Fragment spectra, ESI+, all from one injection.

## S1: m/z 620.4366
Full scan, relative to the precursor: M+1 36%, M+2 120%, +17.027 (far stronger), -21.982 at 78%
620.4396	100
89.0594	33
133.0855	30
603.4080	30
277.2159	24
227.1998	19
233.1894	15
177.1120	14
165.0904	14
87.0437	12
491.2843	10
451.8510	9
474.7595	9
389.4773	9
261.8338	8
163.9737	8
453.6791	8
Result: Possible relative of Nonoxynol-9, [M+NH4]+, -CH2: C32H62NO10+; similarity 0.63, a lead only. Precursor loses NH3 to 603.4080. Small ions: 89.0594 C4H9O2+, 87.0437 C4H7O2+. Possible markers: 89.0594 (polyethylene glycol unit). tR 6.1 min. CE 35.

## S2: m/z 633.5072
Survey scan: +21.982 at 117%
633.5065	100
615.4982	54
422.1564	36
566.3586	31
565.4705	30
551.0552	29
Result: The ion is C39H69O6+. A better scan would help confirm this. tR 6.1 min. CE 35.

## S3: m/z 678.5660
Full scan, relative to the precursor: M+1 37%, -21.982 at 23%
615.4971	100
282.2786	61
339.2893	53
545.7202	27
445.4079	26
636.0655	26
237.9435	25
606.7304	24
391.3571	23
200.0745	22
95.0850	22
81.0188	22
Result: Tentative composition C41H76NO6+. A better scan would help confirm this. Estimated probability 0.79. tR 6.1 min. CE 35.
Peaks:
- m/z 81.0188 CH5O4+
- m/z 95.0850 C7H11+
- m/z 282.2786 C18H36NO+
- m/z 339.2893 C21H39O3+
- m/z 391.3571 C26H47O2+
- m/z 615.4971 C39H67O5+ loss of C2H9NO

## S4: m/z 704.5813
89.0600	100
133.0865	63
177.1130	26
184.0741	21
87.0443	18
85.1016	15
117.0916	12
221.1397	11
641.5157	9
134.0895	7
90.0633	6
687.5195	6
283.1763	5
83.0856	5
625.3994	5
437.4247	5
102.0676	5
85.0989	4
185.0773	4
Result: Tentative composition C41H79NNaO6+. Another ion of the same compound would help confirm this. Estimated probability 0.56. The spectrum may be mixed. tR 6.1 min. CE 35.
Peaks:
- m/z 83.0856 C6H11+
- m/z 85.1016 C6H13+
- m/z 87.0443 C4H7O2+
- m/z 117.0916 C6H13O2+
- m/z 184.0741 C12H10NO+

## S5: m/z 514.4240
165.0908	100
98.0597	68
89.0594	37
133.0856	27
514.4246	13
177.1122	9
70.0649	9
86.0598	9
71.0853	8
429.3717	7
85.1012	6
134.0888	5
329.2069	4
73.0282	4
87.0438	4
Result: Small ions: 165.0908 C10H13O2+, 98.0597 C5H8NO+, 89.0594 C4H9O2+, 86.0598 C4H8NO+, 85.1012 C6H13+, 71.0853 C5H11+, 70.0649 C4H8N+. Possible markers: 89.0594 (polyethylene glycol unit). The spectrum may be mixed. tR 6.2 min. CE 35.

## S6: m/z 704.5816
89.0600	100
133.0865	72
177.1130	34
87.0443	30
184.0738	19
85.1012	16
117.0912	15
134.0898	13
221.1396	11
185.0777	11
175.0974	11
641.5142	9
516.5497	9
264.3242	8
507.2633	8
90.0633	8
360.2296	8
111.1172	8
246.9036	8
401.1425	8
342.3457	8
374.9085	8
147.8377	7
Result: Tentative composition C41H79NNaO6+. Another ion of the same compound would help confirm this. Estimated probability 0.84. The spectrum may be mixed. tR 6.1 min. CE 35.
Peaks:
- m/z 85.1012 C6H13+
- m/z 87.0443 C4H7O2+
- m/z 111.1172 C8H15+
- m/z 117.0912 C6H13O2+
- m/z 185.0777 C7H14NaO4+
- m/z 516.5497 C36H70N+

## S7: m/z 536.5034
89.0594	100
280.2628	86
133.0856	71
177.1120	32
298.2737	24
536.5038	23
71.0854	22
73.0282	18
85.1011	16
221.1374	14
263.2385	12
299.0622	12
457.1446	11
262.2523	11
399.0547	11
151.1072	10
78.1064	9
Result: Tentative composition C34H66NO3+. This spectrum alone may not be enough to confirm it. Estimated probability 0.80. The spectrum may be mixed. tR 6.1 min. CE 35.
Peaks:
- m/z 71.0854 C5H11+
- m/z 73.0282 C3H5O2+
- m/z 85.1011 C6H13+
- m/z 262.2523 C18H32N+
- m/z 280.2628 C18H34NO+
- m/z 298.2737 C18H36NO2+
- m/z 536.5038 precursor

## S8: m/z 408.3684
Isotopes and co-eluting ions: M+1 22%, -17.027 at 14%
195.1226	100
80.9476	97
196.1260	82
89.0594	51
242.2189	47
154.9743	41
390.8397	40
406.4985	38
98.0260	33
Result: Tentative composition C22H50NO5+. This spectrum alone may not be enough to confirm it. Much of the strong signal is not assigned to this ion. tR 6.2 min. CE 35.

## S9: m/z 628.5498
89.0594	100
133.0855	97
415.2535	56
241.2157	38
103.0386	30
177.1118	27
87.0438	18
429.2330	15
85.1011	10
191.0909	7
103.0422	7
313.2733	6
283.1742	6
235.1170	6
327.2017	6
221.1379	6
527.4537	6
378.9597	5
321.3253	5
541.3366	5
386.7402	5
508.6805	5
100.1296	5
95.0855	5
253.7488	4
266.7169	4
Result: Tentative composition C37H74NO6+. tR 6.2 min. CE 35.
Peaks:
- m/z 85.1011 C6H13+
- m/z 87.0438 C4H7O2+
- m/z 95.0855 C7H11+
- m/z 103.0386 C4H7O3+
- m/z 191.0909 C8H15O5+
- m/z 235.1170 C10H19O6+
- m/z 241.2157 C15H29O2+
- m/z 313.2733 C19H37O3+

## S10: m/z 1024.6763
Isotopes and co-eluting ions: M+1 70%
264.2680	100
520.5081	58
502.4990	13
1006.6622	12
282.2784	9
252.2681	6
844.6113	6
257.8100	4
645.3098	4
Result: Ion C52H98NO18+, likely [M+H]+ of C52H97NO18; structure open. Class: Sphingolipids. Estimated probability 0.98. tR 6.1 min. CE 35.
Peaks:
- m/z 252.2681 C17H34N+
- m/z 264.2680 C18H34N+
- m/z 282.2784 C18H36NO+
- m/z 844.6113 C46H86NO12+
- m/z 1006.6622 C52H96NO17+ loss of H2O
Candidates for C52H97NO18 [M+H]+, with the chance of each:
- CCCCCCCCCCCCCC=CC(O)C(COC1OC(CO)C(OC2OC(CO)C(OC3OC(CO)C(O)C(O)C3O)C(O)C2O)C(O)C1O)NC(=O)CCCCCCCCCCCCCCC, p=0.29
- iGb3Cer d18:1/16:0, CCCCCCCCCCCCCC=CC(O)C(COC1OC(CO)C(OC2OC(CO)C(O)C(OC3OC(CO)C(O)C(O)C3O)C2O)C(O)C1O)NC(=O)CCCCCCCCCCCCCCC, p=0.09
- CCCCCCCCCCCCCC=CC(O)C(COC1OC(COC2OC(COC3OC(CO)C(O)C(O)C3O)C(O)C(O)C2O)C(O)C(O)C1O)NC(=O)CCCCCCCCCCCCCCC, p=0.05
- none of these, p=0.57

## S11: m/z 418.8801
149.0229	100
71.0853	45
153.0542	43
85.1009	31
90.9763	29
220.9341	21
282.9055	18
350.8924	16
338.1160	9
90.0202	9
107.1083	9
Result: Small ions: 153.0542 C8H9O3+, 85.1009 C6H13+, 71.0853 C5H11+. The spectrum may be mixed. tR 6.1 min. CE 35.

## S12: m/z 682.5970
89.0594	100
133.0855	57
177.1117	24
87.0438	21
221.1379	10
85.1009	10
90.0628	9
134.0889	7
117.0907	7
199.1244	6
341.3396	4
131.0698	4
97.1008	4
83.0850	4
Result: Tentative composition C41H80NO6+. Estimated probability 0.61. The spectrum may be mixed. tR 6.2 min. CE 35.
Peaks:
- m/z 83.0850 C6H11+
- m/z 85.1009 C6H13+
- m/z 87.0438 C4H7O2+
- m/z 97.1008 C7H13+
- m/z 117.0907 C6H13O2+
- m/z 131.0698 C6H11O3+
- m/z 341.3396 C22H45O2+

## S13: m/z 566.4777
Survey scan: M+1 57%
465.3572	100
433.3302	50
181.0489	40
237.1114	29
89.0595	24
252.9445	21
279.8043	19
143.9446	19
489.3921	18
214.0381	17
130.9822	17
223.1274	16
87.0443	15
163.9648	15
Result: Tentative composition C34H64NO5+. A better scan would help confirm this. Estimated probability 0.74. tR 6.1 min. CE 35.
Peaks:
- m/z 87.0443 C4H7O2+
- m/z 181.0489 C9H9O4+
- m/z 237.1114 C13H17O4+
- m/z 465.3572 C28H49O5+
- m/z 489.3921 C31H53O4+ loss of C3H11NO

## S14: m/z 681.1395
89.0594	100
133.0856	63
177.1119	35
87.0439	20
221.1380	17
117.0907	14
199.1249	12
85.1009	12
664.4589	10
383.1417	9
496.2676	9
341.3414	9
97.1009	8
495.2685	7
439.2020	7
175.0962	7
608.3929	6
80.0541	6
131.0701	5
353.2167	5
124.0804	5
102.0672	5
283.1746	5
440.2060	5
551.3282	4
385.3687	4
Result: Small ions: 131.0701 C6H11O3+, 117.0907 C6H13O2+, 97.1009 C7H13+, 89.0594 C4H9O2+, 87.0439 C4H7O2+, 85.1009 C6H13+. Possible markers: 89.0594 (polyethylene glycol unit). tR 6.2 min. CE 35.

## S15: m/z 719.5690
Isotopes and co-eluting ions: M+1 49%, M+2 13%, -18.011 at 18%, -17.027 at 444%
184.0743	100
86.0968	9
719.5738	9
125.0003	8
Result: Ion C39H80N2O7P+, likely [M+H]+ of C39H79N2O7P; structure open. Estimated probability 0.86. tR 6.2 min. CE 35.
Peaks:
- m/z 86.0968 C5H12N+
- m/z 125.0003 C2H6O4P+
- m/z 184.0743 C12H10NO+
- m/z 719.5738 precursor

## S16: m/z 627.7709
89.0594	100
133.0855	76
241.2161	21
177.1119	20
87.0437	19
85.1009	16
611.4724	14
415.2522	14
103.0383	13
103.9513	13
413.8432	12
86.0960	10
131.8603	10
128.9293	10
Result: Small ions: 103.0383 C4H7O3+, 89.0594 C4H9O2+, 87.0437 C4H7O2+, 86.0960 C5H12N+, 85.1009 C6H13+. Possible markers: 89.0594 (polyethylene glycol unit). The spectrum may be mixed. tR 6.1 min. CE 35.

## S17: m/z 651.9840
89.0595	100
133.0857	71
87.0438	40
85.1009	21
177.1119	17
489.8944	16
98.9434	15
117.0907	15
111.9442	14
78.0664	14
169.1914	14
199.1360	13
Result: Small ions: 117.0907 C6H13O2+, 89.0595 C4H9O2+, 87.0438 C4H7O2+, 85.1009 C6H13+. Possible markers: 89.0595 (polyethylene glycol unit). The spectrum may be mixed. tR 6.2 min. CE 35.

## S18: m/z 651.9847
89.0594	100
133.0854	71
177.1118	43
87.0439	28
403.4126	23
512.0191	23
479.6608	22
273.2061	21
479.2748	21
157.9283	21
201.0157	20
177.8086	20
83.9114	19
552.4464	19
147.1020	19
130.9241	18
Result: Small ions: 89.0594 C4H9O2+, 87.0439 C4H7O2+. Possible markers: 89.0594 (polyethylene glycol unit). The spectrum may be mixed. tR 6.1 min. CE 35.

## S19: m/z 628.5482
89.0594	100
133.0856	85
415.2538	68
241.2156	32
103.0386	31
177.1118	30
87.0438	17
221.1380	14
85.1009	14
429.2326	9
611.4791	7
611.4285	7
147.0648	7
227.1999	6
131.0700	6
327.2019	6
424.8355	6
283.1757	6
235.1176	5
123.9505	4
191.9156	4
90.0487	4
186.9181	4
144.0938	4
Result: Ion C37H74NO6+, likely [M+NH4]+ of C37H70O6; structure open. A better scan would help confirm this. Estimated probability 0.79. tR 6.1 min. CE 35.
Peaks:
- m/z 85.1009 C6H13+
- m/z 87.0438 C4H7O2+
- m/z 103.0386 C4H7O3+
- m/z 131.0700 C6H11O3+
- m/z 147.0648 C6H11O4+
- m/z 227.1999 C14H27O2+
- m/z 235.1176 C10H19O6+
- m/z 241.2156 C15H29O2+

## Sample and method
Source: Homo sapiens
Acquired on: Obitrap ID-X Tribrid
Study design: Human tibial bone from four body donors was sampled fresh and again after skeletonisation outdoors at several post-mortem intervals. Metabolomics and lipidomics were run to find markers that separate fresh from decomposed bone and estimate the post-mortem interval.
Sample: material: tibial bone; clinical group: deceased body donor; decomposition stage: Fresh; method: reversed-phase C18, positive ESI, lipidomics; time: 2-10 days (fresh, pre-placement)
Title: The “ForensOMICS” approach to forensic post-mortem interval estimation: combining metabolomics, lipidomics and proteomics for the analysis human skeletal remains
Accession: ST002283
